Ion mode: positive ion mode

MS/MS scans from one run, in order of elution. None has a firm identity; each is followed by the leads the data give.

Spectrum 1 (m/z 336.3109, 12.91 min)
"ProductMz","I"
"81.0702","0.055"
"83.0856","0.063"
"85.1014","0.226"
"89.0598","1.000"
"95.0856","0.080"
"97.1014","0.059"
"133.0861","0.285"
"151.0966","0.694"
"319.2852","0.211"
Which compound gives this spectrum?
Precursor loses NH3 to 319.2852. Assigned ions: 319.2852 C18H39O4+, 151.0966 C6H15O4+, 85.1014 C6H13+. Likely Triethylene Glycol Monododecyl Ether, CCCCCCCCCCCCOCCOCCOCCO or a close isomer (C18H38O4, [M+NH4]+). Class: Organooxygen compounds.
Candidates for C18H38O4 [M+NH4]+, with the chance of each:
- Triethylene Glycol Monododecyl Ether, CCCCCCCCCCCCOCCOCCOCCO, p=72%
- 2-[2-[2-(10-methylundecoxy)ethoxy]ethoxy]ethanol, CC(C)CCCCCCCCCOCCOCCOCCO, p=6%
- 2-[2-[2-(3-methylundecoxy)ethoxy]ethoxy]ethanol, CCCCCCCCC(C)CCOCCOCCOCCO, p=5%
- 2-[2-[2-(9-methylundecoxy)ethoxy]ethoxy]ethanol, CCC(C)CCCCCCCCOCCOCCOCCO, p=4%
- 2-[2-[2-(5-methylundecoxy)ethoxy]ethoxy]ethanol, CCCCCCC(C)CCCCOCCOCCOCCO, p=3%
- something else, p=10%

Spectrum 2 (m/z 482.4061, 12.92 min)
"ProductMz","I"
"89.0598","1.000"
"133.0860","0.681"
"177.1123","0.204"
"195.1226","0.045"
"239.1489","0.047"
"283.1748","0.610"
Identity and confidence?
Main product ions: 283.1748 C12H27O7+, 239.1489 C10H23O6+, 195.1226 C8H19O5+. Likely formula C25H52O7 ([M+NH4]+, ion C25H56NO7+).
Candidates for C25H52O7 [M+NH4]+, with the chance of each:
- CCCCCCCCCCCCCOCCOCCOCCOCCOCCOCCO, p=27%
- CCCCCCCCCCCC(C)OCCOCCOCCOCCOCCOCCO (in silico), p=8%
- something else, p=65%

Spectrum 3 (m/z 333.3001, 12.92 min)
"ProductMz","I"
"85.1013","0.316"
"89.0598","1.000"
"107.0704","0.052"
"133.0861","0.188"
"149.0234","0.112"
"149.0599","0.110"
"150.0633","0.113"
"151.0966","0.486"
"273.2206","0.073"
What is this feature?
Assigned ions: 151.0966 C6H15O4+, 107.0704 C4H11O3+, 85.1013 C6H13+. [M+H]+ of C19H40O4; a weak lead is 2-[2-(2-tridecoxyethoxy)ethoxy]ethanol, CCCCCCCCCCCCCOCCOCCOCCO or something close to it.
Candidates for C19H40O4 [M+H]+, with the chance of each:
- 2-[2-(2-tridecoxyethoxy)ethoxy]ethanol, CCCCCCCCCCCCCOCCOCCOCCO, p=60%
- 2-[2-[2-(11-methyldodecoxy)ethoxy]ethoxy]ethanol, CC(C)CCCCCCCCCCOCCOCCOCCO, p=4%
- something else, p=36%

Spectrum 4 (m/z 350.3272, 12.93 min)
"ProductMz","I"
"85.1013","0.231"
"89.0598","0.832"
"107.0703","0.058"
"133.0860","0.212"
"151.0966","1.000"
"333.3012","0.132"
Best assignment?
Precursor loses NH3 to 333.3012. Fragment formulas: 333.3012 C19H41O4+, 151.0966 C6H15O4+, 85.1013 C6H13+. [M+NH4]+ of C19H40O4; a weak lead is 2-[2-(2-tridecoxyethoxy)ethoxy]ethanol, CCCCCCCCCCCCCOCCOCCOCCO or something close to it. Class: Organooxygen compounds.
Candidates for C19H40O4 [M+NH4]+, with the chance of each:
- 2-[2-(2-tridecoxyethoxy)ethoxy]ethanol, CCCCCCCCCCCCCOCCOCCOCCO, p=57%
- something else, p=43%

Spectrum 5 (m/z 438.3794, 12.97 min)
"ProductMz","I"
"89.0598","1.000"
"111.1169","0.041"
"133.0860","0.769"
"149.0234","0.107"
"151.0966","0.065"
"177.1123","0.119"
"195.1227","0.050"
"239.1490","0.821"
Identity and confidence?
Main product ions: 239.1490 C10H23O6+, 195.1227 C8H19O5+, 151.0966 C6H15O4+, 111.1169 C8H15+. Likely formula C23H48O6 ([M+NH4]+, ion C23H52NO6+). Class: Organooxygen compounds.
Candidates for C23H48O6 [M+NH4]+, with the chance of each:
- 2-[2-[2-[2-(2-tridecoxyethoxy)ethoxy]ethoxy]ethoxy]ethanol, CCCCCCCCCCCCCOCCOCCOCCOCCOCCO, p=20%
- CCCCCCCCCCCC(C)OCCOCCOCCOCCOCCO (in silico), p=11%
- something else, p=69%

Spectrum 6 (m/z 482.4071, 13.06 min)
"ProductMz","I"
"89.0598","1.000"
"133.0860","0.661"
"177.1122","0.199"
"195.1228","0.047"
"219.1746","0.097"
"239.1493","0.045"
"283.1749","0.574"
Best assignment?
Peaks explained: 283.1749 C12H27O7+, 239.1493 C10H23O6+, 219.1746 C15H23O+, 195.1228 C8H19O5+. Likely formula C25H52O7 ([M+NH4]+, ion C25H56NO7+).
Candidates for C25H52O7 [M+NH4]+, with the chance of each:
- CCCCCCCCCCCCCOCCOCCOCCOCCOCCOCCO, p=27%
- CCCCCCCCCCCC(C)OCCOCCOCCOCCOCCOCCO (in silico), p=8%
- something else, p=65%

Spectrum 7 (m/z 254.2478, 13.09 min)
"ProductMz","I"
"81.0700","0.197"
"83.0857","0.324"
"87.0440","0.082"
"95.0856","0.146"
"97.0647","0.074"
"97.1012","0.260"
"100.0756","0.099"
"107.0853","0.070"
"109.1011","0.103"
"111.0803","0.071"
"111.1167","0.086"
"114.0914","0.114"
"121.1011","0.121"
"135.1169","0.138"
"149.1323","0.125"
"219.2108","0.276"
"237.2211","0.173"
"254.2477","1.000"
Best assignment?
Precursor loses NH3 to 237.2211, H2O + NH3 to 219.2108. Main product ions: 219.2108 C16H27+, 97.1012 C7H13+, 83.0857 C6H11+. Likely formula C16H31NO ([M+H]+, ion C16H32NO+). Class: Fatty Acyls.

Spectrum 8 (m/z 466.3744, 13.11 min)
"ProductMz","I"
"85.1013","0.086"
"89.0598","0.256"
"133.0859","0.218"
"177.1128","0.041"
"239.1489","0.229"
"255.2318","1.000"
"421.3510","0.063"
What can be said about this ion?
Assigned ions: 421.3510 C23H49O6+, 255.2318 C16H31O2+, 239.1489 C10H23O6+, 85.1013 C6H13+. [M+NH4]+ of C24H48O7; a weak lead is CCCCCCCCCCCCCC(=O)OCCOCCOCCOCCOCCO or something close to it.
Candidates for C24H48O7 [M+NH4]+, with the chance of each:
- CCCCCCCCCCCCCC(=O)OCCOCCOCCOCCOCCO, p=30%
- something else, p=70%

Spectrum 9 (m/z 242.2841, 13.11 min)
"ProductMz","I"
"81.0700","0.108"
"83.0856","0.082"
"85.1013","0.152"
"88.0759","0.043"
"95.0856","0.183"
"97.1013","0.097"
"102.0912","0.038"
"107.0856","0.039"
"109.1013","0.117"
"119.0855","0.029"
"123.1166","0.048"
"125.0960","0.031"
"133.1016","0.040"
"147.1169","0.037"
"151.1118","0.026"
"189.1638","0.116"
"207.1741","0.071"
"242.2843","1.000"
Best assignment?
Fragment formulas: 97.1013 C7H13+, 85.1013 C6H13+, 83.0856 C6H11+. The ion is C16H36N+.

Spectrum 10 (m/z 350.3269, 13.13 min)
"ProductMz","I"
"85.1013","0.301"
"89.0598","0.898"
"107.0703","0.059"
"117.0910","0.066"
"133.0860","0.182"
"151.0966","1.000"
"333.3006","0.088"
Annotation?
Peaks explained: 333.3006 C19H41O4+, 151.0966 C6H15O4+, 117.0910 C6H13O2+, 85.1013 C6H13+. [M+NH4]+ of C19H40O4; a weak lead is 2-[2-(2-tridecoxyethoxy)ethoxy]ethanol, CCCCCCCCCCCCCOCCOCCOCCO or something close to it.
Candidates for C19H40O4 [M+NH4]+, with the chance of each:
- 2-[2-(2-tridecoxyethoxy)ethoxy]ethanol, CCCCCCCCCCCCCOCCOCCOCCO, p=56%
- something else, p=44%

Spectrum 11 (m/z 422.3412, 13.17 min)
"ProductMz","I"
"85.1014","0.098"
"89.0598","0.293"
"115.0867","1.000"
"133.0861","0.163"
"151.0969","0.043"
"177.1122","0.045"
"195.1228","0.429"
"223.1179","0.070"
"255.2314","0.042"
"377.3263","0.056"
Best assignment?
Fragments with one fitting formula: 133.0861 C6H13O3+, 115.0867 C5H11N2O+, 89.0598 C4H9O2+, 85.1014 C6H13+. Formula: undetermined. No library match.

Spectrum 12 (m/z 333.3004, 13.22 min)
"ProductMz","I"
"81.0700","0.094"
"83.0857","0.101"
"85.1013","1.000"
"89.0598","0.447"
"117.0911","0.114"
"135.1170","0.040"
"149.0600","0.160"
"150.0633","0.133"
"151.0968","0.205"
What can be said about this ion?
Main product ions: 151.0968 C6H15O4+, 117.0911 C6H13O2+, 85.1013 C6H13+, 83.0857 C6H11+. [M+H]+ of C19H40O4; a weak lead is 2-[2-(2-tridecoxyethoxy)ethoxy]ethanol, CCCCCCCCCCCCCOCCOCCOCCO or something close to it. Class: Organooxygen compounds.
Candidates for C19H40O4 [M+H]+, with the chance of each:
- 1-[1-(1-decoxypropan-2-yloxy)propan-2-yloxy]propan-2-ol, CCCCCCCCCCOCC(C)OCC(C)OCC(C)O, p=26%
- 2-[2-(2-tridecoxyethoxy)ethoxy]ethanol, CCCCCCCCCCCCCOCCOCCOCCO, p=11%
- CC(CO)OCC(C)OCC(C)OC(C)(C)C(C)CC(C)(C)C, p=3%
- something else, p=60%

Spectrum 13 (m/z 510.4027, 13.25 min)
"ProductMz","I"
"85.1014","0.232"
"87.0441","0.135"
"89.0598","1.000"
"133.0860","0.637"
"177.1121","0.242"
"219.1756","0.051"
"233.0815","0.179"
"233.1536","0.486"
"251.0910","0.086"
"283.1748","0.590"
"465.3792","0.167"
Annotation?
Fragment formulas: 283.1748 C12H27O7+, 133.0860 C6H13O3+, 89.0598 C4H9O2+. Tentative composition C26H56NO8+.

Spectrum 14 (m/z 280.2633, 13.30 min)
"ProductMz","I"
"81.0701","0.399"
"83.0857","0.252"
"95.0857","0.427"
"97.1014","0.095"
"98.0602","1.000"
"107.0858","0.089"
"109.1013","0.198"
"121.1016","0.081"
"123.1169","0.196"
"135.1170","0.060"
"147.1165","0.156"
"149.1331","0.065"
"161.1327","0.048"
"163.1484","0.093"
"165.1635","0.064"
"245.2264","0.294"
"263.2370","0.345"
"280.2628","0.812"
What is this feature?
Precursor loses NH3 to 263.2370, H2O + NH3 to 245.2264. Fragments: 98.0602 C5H8NO+, 95.0857 C7H11+. The ion is C18H34NO+.

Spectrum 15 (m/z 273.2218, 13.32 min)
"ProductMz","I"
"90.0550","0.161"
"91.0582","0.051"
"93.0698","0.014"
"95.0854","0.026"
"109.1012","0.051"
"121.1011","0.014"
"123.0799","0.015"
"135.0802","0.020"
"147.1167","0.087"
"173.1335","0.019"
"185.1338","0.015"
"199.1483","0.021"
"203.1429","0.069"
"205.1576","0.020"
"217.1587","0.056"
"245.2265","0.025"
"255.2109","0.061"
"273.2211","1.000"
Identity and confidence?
Precursor loses H2O to 255.2109, CO to 245.2265, C4H8 to 217.1587. Assigned ions: 255.2109 C19H27+, 217.1587 C15H21O+, 203.1429 C14H19O+, 147.1167 C11H15+. Tentative composition C19H29O+.

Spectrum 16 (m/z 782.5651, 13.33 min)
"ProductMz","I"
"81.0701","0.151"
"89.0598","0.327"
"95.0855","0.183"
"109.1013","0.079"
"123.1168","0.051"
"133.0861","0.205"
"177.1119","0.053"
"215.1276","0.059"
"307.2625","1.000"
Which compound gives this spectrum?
Peaks explained: 307.2625 C20H35O2+, 133.0861 C6H13O3+, 89.0598 C4H9O2+. Likely formula C40H76O13 ([M+NH4]+, ion C40H80NO13+).
Candidates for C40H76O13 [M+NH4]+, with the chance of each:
- CCCCCC=CCC=CCCCCCCCC(=O)OCCOCCOCCOCCOCCOCCOCCOCCOCCOCCOCCO (in silico), p=20%
- something else, p=80%

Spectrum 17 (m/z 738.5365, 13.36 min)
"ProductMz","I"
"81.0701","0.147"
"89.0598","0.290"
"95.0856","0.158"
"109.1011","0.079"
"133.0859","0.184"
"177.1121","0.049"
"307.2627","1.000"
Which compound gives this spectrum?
Fragment formulas: 307.2627 C20H35O2+, 133.0859 C6H13O3+, 109.1011 C8H13+, 95.0856 C7H11+, 89.0598 C4H9O2+, 81.0701 C6H9+. [M+NH4]+ of C38H72O12; a weak lead is CCCCCC=CCC=CCCCCCCCC(=O)OCCOCCOCCOCCOCCOCCOCCOCCOCCOCCO or something close to it.
Candidates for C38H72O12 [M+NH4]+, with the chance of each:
- CCCCCC=CCC=CCCCCCCCC(=O)OCCOCCOCCOCCOCCOCCOCCOCCOCCOCCO, p=65%
- something else, p=35%

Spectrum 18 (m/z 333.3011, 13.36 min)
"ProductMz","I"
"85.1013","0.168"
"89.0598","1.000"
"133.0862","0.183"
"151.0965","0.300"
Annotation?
Main product ions: 151.0965 C6H15O4+, 85.1013 C6H13+. [M+H]+ of C19H40O4; a weak lead is 2-[2-(2-tridecoxyethoxy)ethoxy]ethanol, CCCCCCCCCCCCCOCCOCCOCCO or something close to it.
Candidates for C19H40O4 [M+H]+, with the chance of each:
- 2-[2-(2-tridecoxyethoxy)ethoxy]ethanol, CCCCCCCCCCCCCOCCOCCOCCO, p=61%
- 2-[2-[2-(11-methyldodecoxy)ethoxy]ethoxy]ethanol, CC(C)CCCCCCCCCCOCCOCCOCCO, p=4%
- something else, p=35%

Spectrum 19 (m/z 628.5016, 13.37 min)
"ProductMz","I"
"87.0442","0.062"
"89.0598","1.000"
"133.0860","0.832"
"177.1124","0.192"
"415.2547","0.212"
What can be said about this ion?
Peaks explained: 415.2547 C18H39O10+, 133.0860 C6H13O3+, 89.0598 C4H9O2+. [M+NH4]+ of C32H66O10; a weak lead is CCCCCCCCCCCCCCOCCOCCOCCOCCOCCOCCOCCOCCOCCO or something close to it.
Candidates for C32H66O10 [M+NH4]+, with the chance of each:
- CCCCCCCCCCCCCCOCCOCCOCCOCCOCCOCCOCCOCCOCCO, p=66%
- something else, p=34%

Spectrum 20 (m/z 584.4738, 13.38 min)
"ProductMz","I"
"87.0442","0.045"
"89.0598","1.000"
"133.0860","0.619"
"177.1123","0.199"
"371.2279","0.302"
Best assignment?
Fragments: 371.2279 C16H35O9+, 177.1123 C8H17O4+, 133.0860 C6H13O3+, 89.0598 C4H9O2+. [M+NH4]+ of C30H62O9; a weak lead is CCCCCCCCCCCCCCOCCOCCOCCOCCOCCOCCOCCOCCO or something close to it.
Candidates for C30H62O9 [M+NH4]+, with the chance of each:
- CCCCCCCCCCCCCCOCCOCCOCCOCCOCCOCCOCCOCCO, p=63%
- something else, p=37%

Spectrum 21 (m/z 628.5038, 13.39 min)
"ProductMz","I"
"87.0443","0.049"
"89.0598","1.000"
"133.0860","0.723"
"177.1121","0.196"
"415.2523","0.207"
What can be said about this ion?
Main product ions: 415.2523 C18H39O10+, 177.1121 C8H17O4+, 133.0860 C6H13O3+, 89.0598 C4H9O2+, 87.0443 C4H7O2+. [M+NH4]+ of C32H66O10; a weak lead is CCCCCCCCCCCCCCOCCOCCOCCOCCOCCOCCOCCOCCOCCO or something close to it.
Candidates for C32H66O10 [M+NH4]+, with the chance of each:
- CCCCCCCCCCCCCCOCCOCCOCCOCCOCCOCCOCCOCCOCCO, p=66%
- something else, p=34%

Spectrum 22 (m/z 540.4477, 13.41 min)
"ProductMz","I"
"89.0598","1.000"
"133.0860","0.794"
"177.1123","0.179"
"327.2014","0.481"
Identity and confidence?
[M+NH4]+ of C28H58O8; a weak lead is CCCCCCCCCCCCCCOCCOCCOCCOCCOCCOCCOCCO or something close to it.
Candidates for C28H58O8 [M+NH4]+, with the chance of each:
- CCCCCCCCCCCCCCOCCOCCOCCOCCOCCOCCOCCO, p=61%
- something else, p=39%

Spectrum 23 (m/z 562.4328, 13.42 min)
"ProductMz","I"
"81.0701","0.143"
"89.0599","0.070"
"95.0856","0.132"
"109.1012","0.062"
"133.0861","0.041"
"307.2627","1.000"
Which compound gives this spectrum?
Peaks explained: 307.2627 C20H35O2+, 81.0701 C6H9+. [M+NH4]+ of C30H56O8; a weak lead is CCCCCC=CCC=CCCCCCCCC(=O)OCCOCCOCCOCCOCCOCCO or something close to it. Class: Fatty Acyls.
Candidates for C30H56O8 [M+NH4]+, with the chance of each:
- CCCCCC=CCC=CCCCCCCCC(=O)OCCOCCOCCOCCOCCOCCO, p=65%
- something else, p=35%

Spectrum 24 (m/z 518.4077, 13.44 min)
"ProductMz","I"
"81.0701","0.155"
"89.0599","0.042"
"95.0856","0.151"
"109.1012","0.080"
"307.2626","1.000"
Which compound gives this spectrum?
Main product ions: 109.1012 C8H13+, 95.0856 C7H11+, 81.0701 C6H9+. Likely formula C28H52O7 ([M+NH4]+, ion C28H56NO7+). Some main peaks are unassigned, so the spectrum may be mixed.

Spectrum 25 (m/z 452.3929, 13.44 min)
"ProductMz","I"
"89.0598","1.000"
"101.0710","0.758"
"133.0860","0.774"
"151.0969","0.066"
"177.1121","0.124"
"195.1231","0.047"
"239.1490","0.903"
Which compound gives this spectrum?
Fragments: 239.1490 C10H23O6+, 195.1231 C8H19O5+, 151.0969 C6H15O4+. [M+NH4]+ of C24H50O6; a weak lead is CCCCCCCCCCCCCCOCCOCCOCCOCCOCCO or something close to it. Class: Organooxygen compounds.
Candidates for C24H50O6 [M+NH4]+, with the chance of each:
- CCCCCCCCCCCCCCOCCOCCOCCOCCOCCO, p=68%
- something else, p=32%
